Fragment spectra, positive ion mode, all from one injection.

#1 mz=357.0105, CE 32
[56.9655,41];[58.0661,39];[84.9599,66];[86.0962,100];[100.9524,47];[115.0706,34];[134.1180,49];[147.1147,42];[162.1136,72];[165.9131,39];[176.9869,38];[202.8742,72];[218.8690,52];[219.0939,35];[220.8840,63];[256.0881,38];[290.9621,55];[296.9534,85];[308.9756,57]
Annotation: Likely inorganic or metal-containing ion. The spectrum may be mixed. It comes off at 13.6 min.

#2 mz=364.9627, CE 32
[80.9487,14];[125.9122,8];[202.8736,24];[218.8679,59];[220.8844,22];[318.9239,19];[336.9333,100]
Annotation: Likely inorganic or metal-containing ion. The spectrum may be mixed. It comes off at 13.6 min.

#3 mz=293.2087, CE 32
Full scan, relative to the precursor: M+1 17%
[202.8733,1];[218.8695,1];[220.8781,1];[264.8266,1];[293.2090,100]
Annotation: Likely inorganic or metal-containing ion. A better scan would help confirm this. It comes off at 13.7 min.

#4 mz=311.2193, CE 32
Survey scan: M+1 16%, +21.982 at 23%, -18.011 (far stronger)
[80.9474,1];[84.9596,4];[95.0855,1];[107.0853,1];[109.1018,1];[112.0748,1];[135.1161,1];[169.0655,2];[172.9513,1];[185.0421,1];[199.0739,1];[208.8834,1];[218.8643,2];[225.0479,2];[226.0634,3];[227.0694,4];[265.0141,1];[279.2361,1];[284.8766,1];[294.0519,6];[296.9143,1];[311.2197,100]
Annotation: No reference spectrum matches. No formula scored well. By mass alone: 109.1018 C8H13+, 107.0853 C8H11+, 95.0855 C7H11+. It comes off at 13.7 min.

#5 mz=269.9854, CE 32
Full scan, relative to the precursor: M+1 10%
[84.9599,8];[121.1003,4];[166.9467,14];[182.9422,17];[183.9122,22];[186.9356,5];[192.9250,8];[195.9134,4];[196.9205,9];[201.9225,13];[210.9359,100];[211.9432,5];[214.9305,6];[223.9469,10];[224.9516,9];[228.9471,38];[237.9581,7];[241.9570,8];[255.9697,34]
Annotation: Likely inorganic or metal-containing ion. It comes off at 13.7 min.

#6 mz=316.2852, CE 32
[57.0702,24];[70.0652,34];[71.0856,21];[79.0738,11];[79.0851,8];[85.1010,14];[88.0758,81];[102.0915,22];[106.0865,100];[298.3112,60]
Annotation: Fragments: 106.0865 C4H12NO2+, 88.0758 C4H10NO+, 70.0652 C4H8N+. Likely formula C18H37NO3 ([M+H]+, ion C18H38NO3+). Class: Fatty Acyls. The spectrum may be mixed. It comes off at 13.7 min.
Possible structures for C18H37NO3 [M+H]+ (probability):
  N,N-bis(2-hydroxyethyl)tetradecanamide, CCCCCCCCCCCCCC(=O)N(CCO)CCO 0.50
  not listed 0.50

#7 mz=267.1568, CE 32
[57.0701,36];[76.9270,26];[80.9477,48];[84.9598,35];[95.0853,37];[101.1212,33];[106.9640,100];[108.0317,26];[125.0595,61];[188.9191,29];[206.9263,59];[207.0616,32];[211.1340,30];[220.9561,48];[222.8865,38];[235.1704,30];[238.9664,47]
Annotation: Likely inorganic or metal-containing ion. A better scan would help confirm this. The spectrum may be mixed. It comes off at 13.7 min.

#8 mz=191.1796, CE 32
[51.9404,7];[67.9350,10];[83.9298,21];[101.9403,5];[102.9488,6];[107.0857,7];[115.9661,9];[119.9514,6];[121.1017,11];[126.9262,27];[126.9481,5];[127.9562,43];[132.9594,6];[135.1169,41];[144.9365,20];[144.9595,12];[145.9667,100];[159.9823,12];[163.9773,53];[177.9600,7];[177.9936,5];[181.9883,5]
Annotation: Main product ions: 135.1169 C10H15+, 121.1017 C9H13+, 107.0857 C8H11+. Ion formula probably C14H23+. Some main peaks are unassigned, so the spectrum may be mixed. The spectrum may be mixed. It comes off at 13.7 min.

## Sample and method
Species: Homo sapiens
MS platform: Thermo Q Exactive HF-X Orbitrap
Preparation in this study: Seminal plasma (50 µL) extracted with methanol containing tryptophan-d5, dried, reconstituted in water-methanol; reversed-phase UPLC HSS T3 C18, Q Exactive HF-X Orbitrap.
Run type: standard
Material: NIST SRM 1950 blood plasma
Sample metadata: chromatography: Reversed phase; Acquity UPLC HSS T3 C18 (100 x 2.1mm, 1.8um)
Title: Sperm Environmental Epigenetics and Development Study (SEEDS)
